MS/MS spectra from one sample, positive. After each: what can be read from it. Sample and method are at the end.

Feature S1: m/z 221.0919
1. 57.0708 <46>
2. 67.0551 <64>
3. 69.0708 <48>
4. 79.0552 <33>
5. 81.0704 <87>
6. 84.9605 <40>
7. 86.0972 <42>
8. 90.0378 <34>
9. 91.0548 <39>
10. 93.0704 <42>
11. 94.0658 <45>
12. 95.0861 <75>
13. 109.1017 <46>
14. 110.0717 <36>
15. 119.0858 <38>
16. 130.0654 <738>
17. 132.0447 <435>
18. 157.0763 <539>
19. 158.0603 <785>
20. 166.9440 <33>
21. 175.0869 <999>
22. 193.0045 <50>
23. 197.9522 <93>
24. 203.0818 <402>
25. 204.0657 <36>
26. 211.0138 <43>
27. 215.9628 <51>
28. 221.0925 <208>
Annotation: Tentatively Oxindolylalanine, NC(CC1C(=O)Nc2ccccc21)C(=O)O (C11H12N2O3, [M+H]+). Retention time: 0.5 min.
Candidates for C11H12N2O3 [M+H]+, with the chance of each: Oxindolylalanine, NC(CC1C(=O)Nc2ccccc21)C(=O)O 0.61; O=C(O)C1CC2c3ccccc3NOC2N1 0.04; 2-(3-amino-2-oxo-3,4-dihydro-1H-quinolin-4-yl)acetic acid, NC1C(=O)Nc2ccccc2C1CC(=O)O 0.04; O=C(O)C1CC2(O)c3ccccc3NC2N1 0.03; other 0.28
Peak assignments: 221.0925 C11H13N2O3+ (precursor); 203.0818 C11H11N2O2+ (H2O lost); 175.0869 C10H11N2O+ (CH2O2 lost); 158.0603 C10H8NO+ (CH5NO2 lost); 157.0763 C10H9N2+ (CH2O2 + H2O lost); 132.0447 C8H6NO+ (C3H7NO2 lost); 130.0654 C9H8N+ (C2H5NO3 lost); 109.1017 C8H13+; 95.0861 C7H11+; 94.0658 C6H8N+; 93.0704 C7H9+; 81.0704 C6H9+; 69.0708 C5H9+; 67.0551 C5H7+; 57.0708 C4H9+

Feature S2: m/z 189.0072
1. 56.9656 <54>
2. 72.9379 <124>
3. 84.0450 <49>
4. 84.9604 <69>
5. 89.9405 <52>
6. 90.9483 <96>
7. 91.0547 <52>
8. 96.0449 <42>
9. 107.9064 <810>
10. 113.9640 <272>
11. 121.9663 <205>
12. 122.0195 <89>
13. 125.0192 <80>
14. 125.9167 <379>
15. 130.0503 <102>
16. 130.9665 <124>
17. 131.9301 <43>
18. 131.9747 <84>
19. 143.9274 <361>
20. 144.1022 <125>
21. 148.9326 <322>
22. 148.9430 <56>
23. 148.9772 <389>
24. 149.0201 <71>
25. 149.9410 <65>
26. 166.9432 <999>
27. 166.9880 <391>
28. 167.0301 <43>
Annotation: Likely inorganic or metal-containing ion. Retention time: 0.5 min.

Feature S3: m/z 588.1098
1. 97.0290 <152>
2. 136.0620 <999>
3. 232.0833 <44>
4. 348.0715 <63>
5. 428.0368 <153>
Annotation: Likely CCOC1OC(COP(=O)(O)OP(=O)(O)OCC2OC(n3cnc4c(N)ncnc43)C(O)C2O)C(O)C1O or a close isomer (C17H27N5O14P2, [M+H]+). Class: Purine nucleotides. Retention time: 0.5 min.
Candidates for C17H27N5O14P2 [M+H]+, with the chance of each: CCOC1OC(COP(=O)(O)OP(=O)(O)OCC2OC(n3cnc4c(N)ncnc43)C(O)C2O)C(O)C1O 0.70; other 0.30
Peak assignments: 97.0290 C5H5O2+

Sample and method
Instrument: Q Exactive Plus
Run type: pooled QC
Method: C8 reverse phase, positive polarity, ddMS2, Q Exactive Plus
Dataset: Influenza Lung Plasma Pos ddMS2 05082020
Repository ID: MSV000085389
